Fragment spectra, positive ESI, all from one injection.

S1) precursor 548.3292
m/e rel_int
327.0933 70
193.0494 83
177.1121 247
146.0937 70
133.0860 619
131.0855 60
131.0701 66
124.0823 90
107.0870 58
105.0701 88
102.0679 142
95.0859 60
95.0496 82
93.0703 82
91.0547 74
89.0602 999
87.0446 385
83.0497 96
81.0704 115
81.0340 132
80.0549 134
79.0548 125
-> By mass alone: 131.0855 C10H11+, 107.0870 C8H11+, 105.0701 C8H9+, 95.0859 C7H11+, 93.0703 C7H9+, 91.0547 C7H7+, 89.0602 C4H9O2+, 87.0446 C4H7O2+, 81.0704 C6H9+, 79.0548 C6H7+. Often a marker: 89.0602 (polyethylene glycol unit); isomers are possible. Retention time: 220 s.

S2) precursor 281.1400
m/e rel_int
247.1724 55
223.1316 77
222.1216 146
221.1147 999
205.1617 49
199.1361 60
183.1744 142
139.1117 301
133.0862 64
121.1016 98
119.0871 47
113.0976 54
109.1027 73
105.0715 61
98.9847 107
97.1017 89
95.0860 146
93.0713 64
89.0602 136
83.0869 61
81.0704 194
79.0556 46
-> By mass alone: 121.1016 C9H13+, 113.0976 C7H13O+, 109.1027 C8H13+, 97.1017 C7H13+, 95.0860 C7H11+, 93.0713 C7H9+, 89.0602 C4H9O2+, 83.0869 C6H11+, 81.0704 C6H9+. Retention time: 220 s.

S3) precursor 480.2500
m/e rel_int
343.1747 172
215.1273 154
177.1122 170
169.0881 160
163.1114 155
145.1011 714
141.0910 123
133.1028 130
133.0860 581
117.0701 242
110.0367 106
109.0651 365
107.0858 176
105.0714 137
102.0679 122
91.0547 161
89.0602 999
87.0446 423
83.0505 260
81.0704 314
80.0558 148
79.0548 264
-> By mass alone: 145.1011 C11H13+, 117.0701 C9H9+, 107.0858 C8H11+, 105.0714 C8H9+, 91.0547 C7H7+, 89.0602 C4H9O2+, 87.0446 C4H7O2+, 83.0505 C5H7O+, 81.0704 C6H9+, 79.0548 C6H7+. Often a marker: 91.0547 (benzyl or tropylium), 89.0602 (polyethylene glycol unit); isomers are possible. Retention time: 220 s.

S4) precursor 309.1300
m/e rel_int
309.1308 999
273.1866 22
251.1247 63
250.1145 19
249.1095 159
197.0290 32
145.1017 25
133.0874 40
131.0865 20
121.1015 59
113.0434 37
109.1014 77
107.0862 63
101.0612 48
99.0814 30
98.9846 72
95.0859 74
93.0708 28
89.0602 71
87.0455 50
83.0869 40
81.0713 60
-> Losses from the precursor: C2H4O2 to 249.1095. By mass alone: 145.1017 C11H13+, 131.0865 C10H11+, 121.1015 C9H13+, 109.1014 C8H13+, 107.0862 C8H11+, 101.0612 C5H9O2+, 99.0814 C6H11O+, 95.0859 C7H11+, 93.0708 C7H9+, 89.0602 C4H9O2+, 87.0455 C4H7O2+, 83.0869 C6H11+, 81.0713 C6H9+. Often a marker: 89.0602 (polyethylene glycol unit); isomers are possible. Ranked ion formulas (unconfirmed): C12H25N2O3S2+, score 0.17; C11H21N2O8+, score 0.12; C14H22NaO6+, score 0.10. Retention time: 220 s.

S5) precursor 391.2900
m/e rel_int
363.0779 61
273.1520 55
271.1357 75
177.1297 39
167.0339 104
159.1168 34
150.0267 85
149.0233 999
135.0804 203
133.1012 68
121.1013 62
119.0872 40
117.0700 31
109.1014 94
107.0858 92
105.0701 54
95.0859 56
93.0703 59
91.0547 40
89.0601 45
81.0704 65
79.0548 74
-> By mass alone: 121.1013 C9H13+, 109.1014 C8H13+, 107.0858 C8H11+, 105.0701 C8H9+, 95.0859 C7H11+, 93.0703 C7H9+, 81.0704 C6H9+, 79.0548 C6H7+. Retention time: 221 s.

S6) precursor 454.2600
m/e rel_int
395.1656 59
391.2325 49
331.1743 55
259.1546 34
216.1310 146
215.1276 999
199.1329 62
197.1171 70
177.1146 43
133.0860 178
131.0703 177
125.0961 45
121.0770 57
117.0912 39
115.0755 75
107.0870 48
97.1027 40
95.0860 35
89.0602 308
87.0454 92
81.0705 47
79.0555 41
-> By mass alone: 89.0602 C4H9O2+, 87.0454 C4H7O2+. Often a marker: 89.0602 (polyethylene glycol unit); isomers are possible. Retention time: 221 s.

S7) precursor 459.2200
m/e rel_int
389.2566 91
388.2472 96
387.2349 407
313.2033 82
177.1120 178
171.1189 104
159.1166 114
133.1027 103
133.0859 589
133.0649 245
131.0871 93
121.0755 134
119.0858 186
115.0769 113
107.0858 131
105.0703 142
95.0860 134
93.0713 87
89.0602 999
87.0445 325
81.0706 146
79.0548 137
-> By mass alone: 131.0871 C10H11+, 119.0858 C9H11+, 115.0769 C6H11O2+, 107.0858 C8H11+, 105.0703 C8H9+, 95.0860 C7H11+, 93.0713 C7H9+, 89.0602 C4H9O2+, 87.0445 C4H7O2+, 81.0706 C6H9+, 79.0548 C6H7+. Often a marker: 89.0602 (polyethylene glycol unit); isomers are possible. Ranked ion formulas (unconfirmed): C17H35N2O12+, score 0.19. Retention time: 221 s.

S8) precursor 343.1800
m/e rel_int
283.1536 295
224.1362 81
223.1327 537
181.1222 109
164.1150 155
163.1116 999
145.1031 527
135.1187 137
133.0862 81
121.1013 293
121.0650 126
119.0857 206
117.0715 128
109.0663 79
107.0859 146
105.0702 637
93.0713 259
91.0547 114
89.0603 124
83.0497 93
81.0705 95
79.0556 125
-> By mass alone: 121.1013 C9H13+, 119.0857 C9H11+, 109.0663 C7H9O+, 107.0859 C8H11+, 105.0702 C8H9+, 93.0713 C7H9+, 91.0547 C7H7+, 89.0603 C4H9O2+, 81.0705 C6H9+, 79.0556 C6H7+. Retention time: 222 s.

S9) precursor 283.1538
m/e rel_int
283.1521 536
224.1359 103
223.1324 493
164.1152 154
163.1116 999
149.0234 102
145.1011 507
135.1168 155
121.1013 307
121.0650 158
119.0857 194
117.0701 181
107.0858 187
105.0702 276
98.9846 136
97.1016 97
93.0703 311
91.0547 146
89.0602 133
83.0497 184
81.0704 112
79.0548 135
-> Losses from the precursor: C2H4O2 to 223.1324, C6H10O5 to 121.1013. Ranked ion formulas (unconfirmed): C15H23O5+, score 0.66. Assuming C15H23O5+: peaks explained: 223.1324 C13H19O3+, 163.1116 C11H15O+, 149.0234 C8H5O3+, 145.1011 C11H13+, 135.1168 C10H15+, 121.1013 C9H13+, 121.0650 C8H9O+, 119.0857 C9H11+, 117.0701 C9H9+, 107.0858 C8H11+, 105.0702 C8H9+, 97.1016 C7H13+, 93.0703 C7H9+, 91.0547 C7H7+, 89.0602 C4H9O2+, 83.0497 C5H7O+, 81.0704 C6H9+, 79.0548 C6H7+. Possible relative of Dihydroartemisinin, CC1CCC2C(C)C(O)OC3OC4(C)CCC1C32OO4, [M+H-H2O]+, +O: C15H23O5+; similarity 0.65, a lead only. Retention time: 223 s.

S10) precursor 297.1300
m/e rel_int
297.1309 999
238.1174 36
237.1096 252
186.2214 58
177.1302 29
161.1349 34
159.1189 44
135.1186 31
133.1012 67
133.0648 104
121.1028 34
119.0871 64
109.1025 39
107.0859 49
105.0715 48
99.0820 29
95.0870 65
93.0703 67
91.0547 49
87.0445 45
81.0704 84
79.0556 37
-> Best ion formula, uncertain: C13H22NaO6+. Another ion of the same compound would help confirm this. Retention time: 225 s.
Peak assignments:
297.1309 C13H22NaO6+ (precursor)
237.1096 C11H18NaO4+ (C2H4O2 lost)
133.0648 C9H9O+
119.0871 C9H11+
109.1025 C8H13+
107.0859 C8H11+
95.0870 C7H11+
93.0703 C7H9+
91.0547 C7H7+
87.0445 C4H7O2+
81.0704 C6H9+
79.0556 C6H7+

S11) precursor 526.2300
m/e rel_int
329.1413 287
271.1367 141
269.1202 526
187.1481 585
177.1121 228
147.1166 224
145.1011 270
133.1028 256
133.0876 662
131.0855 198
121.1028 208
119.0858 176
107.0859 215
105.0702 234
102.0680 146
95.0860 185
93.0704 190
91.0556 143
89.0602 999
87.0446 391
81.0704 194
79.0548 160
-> By mass alone: 145.1011 C11H13+, 131.0855 C10H11+, 119.0858 C9H11+, 107.0859 C8H11+, 105.0702 C8H9+, 95.0860 C7H11+, 93.0704 C7H9+, 91.0556 C7H7+, 89.0602 C4H9O2+, 87.0446 C4H7O2+, 81.0704 C6H9+, 79.0548 C6H7+. Often a marker: 89.0602 (polyethylene glycol unit); isomers are possible. Retention time: 226 s.

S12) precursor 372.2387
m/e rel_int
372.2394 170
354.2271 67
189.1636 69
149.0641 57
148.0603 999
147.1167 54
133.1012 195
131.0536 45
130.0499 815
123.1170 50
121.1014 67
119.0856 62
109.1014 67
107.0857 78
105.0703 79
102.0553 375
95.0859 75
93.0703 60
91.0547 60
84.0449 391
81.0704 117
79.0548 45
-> C19H34NO6+; most likely C19H33NO6 as [M+H]+. No structure assigned. Retention time: 226 s.
Peak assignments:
372.2394 C19H34NO6+ (precursor)
354.2271 C19H32NO5+ (H2O lost)
189.1636 C14H21+
148.0603 C5H10NO4+
147.1167 C11H15+
130.0499 C5H8NO3+
123.1170 C9H15+
121.1014 C9H13+
119.0856 C9H11+
109.1014 C8H13+
107.0857 C8H11+
105.0703 C8H9+
102.0553 C4H8NO2+
95.0859 C7H11+
93.0703 C7H9+
91.0547 C7H7+
84.0449 C4H6NO+
81.0704 C6H9+
79.0548 C6H7+

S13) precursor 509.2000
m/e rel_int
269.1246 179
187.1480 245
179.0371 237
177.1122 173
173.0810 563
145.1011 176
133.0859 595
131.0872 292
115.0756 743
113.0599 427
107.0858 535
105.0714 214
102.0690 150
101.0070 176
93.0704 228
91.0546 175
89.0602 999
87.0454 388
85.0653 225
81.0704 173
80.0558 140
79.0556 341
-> By mass alone: 107.0858 C8H11+, 105.0714 C8H9+, 93.0704 C7H9+, 91.0546 C7H7+, 89.0602 C4H9O2+, 87.0454 C4H7O2+, 81.0704 C6H9+, 79.0556 C6H7+. Often a marker: 91.0546 (benzyl or tropylium), 89.0602 (polyethylene glycol unit); isomers are possible. Retention time: 226 s.

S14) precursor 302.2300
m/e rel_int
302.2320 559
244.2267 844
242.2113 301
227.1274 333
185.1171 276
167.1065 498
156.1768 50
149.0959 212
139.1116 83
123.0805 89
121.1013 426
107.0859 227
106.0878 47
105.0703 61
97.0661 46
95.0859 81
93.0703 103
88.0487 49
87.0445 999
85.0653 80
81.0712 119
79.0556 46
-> Best ion formula, uncertain: C16H32NO4+. Retention time: 227 s.
Peak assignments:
302.2320 C16H32NO4+ (precursor)
244.2267 C14H30NO2+ (C2H2O2 lost)
242.2113 C14H28NO2+ (C2H4O2 lost)
185.1171 C10H17O3+
149.0959 C10H13O+
139.1116 C9H15O+
123.0805 C8H11O+
121.1013 C9H13+
107.0859 C8H11+
106.0878 C4H12NO2+
105.0703 C8H9+
97.0661 C6H9O+
95.0859 C7H11+
93.0703 C7H9+
87.0445 C4H7O2+
85.0653 C5H9O+
81.0712 C6H9+
79.0556 C6H7+

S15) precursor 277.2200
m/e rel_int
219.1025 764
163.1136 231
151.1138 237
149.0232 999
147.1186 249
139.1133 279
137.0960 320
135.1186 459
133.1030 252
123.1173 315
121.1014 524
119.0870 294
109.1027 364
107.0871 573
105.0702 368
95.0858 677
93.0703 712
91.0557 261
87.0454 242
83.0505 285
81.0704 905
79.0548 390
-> By mass alone: 139.1133 C9H15O+. Retention time: 227 s.

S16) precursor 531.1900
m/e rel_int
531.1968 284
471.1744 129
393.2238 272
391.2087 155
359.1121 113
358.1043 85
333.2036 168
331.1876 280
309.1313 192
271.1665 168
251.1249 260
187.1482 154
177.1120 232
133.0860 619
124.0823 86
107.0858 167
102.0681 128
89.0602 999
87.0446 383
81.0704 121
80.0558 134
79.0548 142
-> By mass alone: 107.0858 C8H11+, 89.0602 C4H9O2+, 87.0446 C4H7O2+, 81.0704 C6H9+, 79.0548 C6H7+. Often a marker: 89.0602 (polyethylene glycol unit); isomers are possible. Retention time: 227 s.

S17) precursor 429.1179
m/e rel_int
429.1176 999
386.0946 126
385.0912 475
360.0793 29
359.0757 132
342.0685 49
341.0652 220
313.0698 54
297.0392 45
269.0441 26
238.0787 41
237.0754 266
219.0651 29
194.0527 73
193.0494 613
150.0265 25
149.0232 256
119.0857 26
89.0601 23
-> Tentatively O=C1OCCOCCOC(=O)c2ccc(cc2)C(=O)OCCOC(=O)c2ccc1cc2 (C22H20O9, [M+H]+). Retention time: 230 s.
Ranked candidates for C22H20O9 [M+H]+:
O=C1OCCOCCOC(=O)c2ccc(cc2)C(=O)OCCOC(=O)c2ccc1cc2: 50%
O=C1OCCOCCOC(=O)c2cccc(c2)C(=O)OCCOC(=O)c2cccc1c2: 8%
not listed: 42%
Peak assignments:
429.1176 C22H21O9+ (precursor)
385.0912 C20H17O8+ (C2H4O lost)
359.0757 C18H15O8+ (C4H6O lost)
341.0652 C18H13O7+ (C4H8O2 lost)
313.0698 C17H13O6+
297.0392 C16H9O6+
269.0441 C15H9O5+
237.0754 C12H13O5+
219.0651 C12H11O4+
193.0494 C10H9O4+
149.0232 C8H5O3+
119.0857 C9H11+

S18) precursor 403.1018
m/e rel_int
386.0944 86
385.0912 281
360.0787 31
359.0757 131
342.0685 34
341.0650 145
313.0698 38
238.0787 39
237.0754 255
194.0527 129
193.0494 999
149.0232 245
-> Tentatively O=C(O)c1ccc(C(=O)OCCOC(=O)c2ccc(C(=O)OCCO)cc2)cc1 (C20H18O9, [M+H]+). Class: Benzene and substituted derivatives. Retention time: 231 s.
Ranked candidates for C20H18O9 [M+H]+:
O=C(O)c1ccc(C(=O)OCCOC(=O)c2ccc(C(=O)OCCO)cc2)cc1: 57%
O=C(O)c1ccc(C(=O)OCCOCCOC(=O)c2ccc(C(=O)O)cc2)cc1: 3%
not listed: 40%
Peak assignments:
385.0912 C20H17O8+ (H2O lost)
359.0757 C18H15O8+ (C2H4O lost)
341.0650 C18H13O7+ (C2H6O2 lost)
237.0754 C12H13O5+
193.0494 C10H9O4+
149.0232 C8H5O3+

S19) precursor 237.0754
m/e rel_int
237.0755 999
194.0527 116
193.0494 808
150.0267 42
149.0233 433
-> C12H13O5+; most likely C12H12O5 as [M+H]+. No structure assigned. Retention time: 231 s.
Ranked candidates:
O=C1OCCOCCOC(=O)c2cccc1c2 as [M+H]+: 13%
O=C1OCCOCCOC(=O)c2ccc1cc2 as [M+H]+: 12%
O=C1OCCOCCOC(=O)c2ccccc21 as [M+H]+: 8%
Bis(2-Hydroxyethyl) terephthalate, O=C(OCCO)c1ccc(C(=O)OCCO)cc1 as [M+H-H2O]+: 6%
not listed: 61%
Peak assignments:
237.0755 C12H13O5+ (precursor)
193.0494 C10H9O4+ (C2H4O lost)
149.0233 C8H5O3+ (C4H8O2 lost)

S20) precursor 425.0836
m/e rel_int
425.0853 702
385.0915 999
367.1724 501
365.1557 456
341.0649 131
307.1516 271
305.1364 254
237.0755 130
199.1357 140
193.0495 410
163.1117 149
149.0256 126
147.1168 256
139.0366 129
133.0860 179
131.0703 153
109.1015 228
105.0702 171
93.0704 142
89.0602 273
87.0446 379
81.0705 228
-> Tentatively O=C(O)c1ccc(C(=O)OCCOC(=O)c2ccc(C(=O)OCCO)cc2)cc1 (C20H18O9, [M+Na]+). Another ion of the same compound would help confirm this. Retention time: 231 s.
Peak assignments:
425.0853 C20H18NaO9+ (precursor)
193.0495 C10H9O4+
139.0366 C5H8NaO3+
131.0703 C6H11O3+
109.1015 C8H13+
105.0702 C8H9+
93.0704 C7H9+
89.0602 C4H9O2+
87.0446 C4H7O2+
81.0705 C6H9+

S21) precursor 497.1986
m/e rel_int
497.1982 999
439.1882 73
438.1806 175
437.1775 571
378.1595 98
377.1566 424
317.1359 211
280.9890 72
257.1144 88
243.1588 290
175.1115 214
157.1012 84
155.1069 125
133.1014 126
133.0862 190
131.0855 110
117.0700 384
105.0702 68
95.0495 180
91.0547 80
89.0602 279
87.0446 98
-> Best ion formula, uncertain: C22H34NaO11+. Retention time: 233 s.
Peak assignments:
497.1982 C22H34NaO11+ (precursor)
437.1775 C20H30NaO9+ (C2H4O2 lost)
377.1566 C18H26NaO7+
317.1359 C16H22NaO5+
280.9890 C9H6NaO9+
257.1144 C14H18NaO3+
175.1115 C12H15O+
157.1012 C12H13+
155.1069 C9H15O2+
131.0855 C10H11+
117.0700 C9H9+
105.0702 C8H9+
95.0495 C6H7O+
91.0547 C7H7+
89.0602 C4H9O2+
87.0446 C4H7O2+

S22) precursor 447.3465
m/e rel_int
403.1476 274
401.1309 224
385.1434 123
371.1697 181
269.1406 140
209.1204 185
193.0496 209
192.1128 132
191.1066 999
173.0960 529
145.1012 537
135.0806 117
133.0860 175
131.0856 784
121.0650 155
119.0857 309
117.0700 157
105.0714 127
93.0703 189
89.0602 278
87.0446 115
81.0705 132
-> Best ion formula, uncertain: C28H47O4+. A better scan would help confirm this. Retention time: 236 s.
Peak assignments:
193.0496 C10H9O4+
191.1066 C12H15O2+
173.0960 C12H13O+
145.1012 C11H13+
135.0806 C9H11O+
131.0856 C10H11+
121.0650 C8H9O+
119.0857 C9H11+
117.0700 C9H9+
105.0714 C8H9+
93.0703 C7H9+
87.0446 C4H7O2+
81.0705 C6H9+

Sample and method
Sample origin: Homo sapiens
Mass spectrometer: Q Exactive
Preparation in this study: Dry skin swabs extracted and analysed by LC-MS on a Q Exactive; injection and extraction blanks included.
Clinical group: post rupture
Material: skin swab, left hip (dry swab)
Time: 6 days since placement
Project: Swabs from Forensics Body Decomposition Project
Keywords: Corpse, Swab, Decomposition
